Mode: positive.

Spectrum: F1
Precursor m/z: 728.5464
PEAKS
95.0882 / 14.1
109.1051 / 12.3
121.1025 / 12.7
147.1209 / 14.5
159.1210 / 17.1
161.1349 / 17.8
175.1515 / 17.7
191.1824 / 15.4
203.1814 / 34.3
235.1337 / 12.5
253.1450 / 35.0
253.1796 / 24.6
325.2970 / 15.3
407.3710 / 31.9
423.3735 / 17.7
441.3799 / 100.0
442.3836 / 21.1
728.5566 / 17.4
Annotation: Not annotated. RT = 16.1 min

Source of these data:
Source given for the study: eudicotyledons
MS platform: Maxis II q-TOF
Preparation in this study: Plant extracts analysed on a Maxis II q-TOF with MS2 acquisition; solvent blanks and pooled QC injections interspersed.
Project: Various plant parts
Tags: Euphorbia, LC-MS
Repository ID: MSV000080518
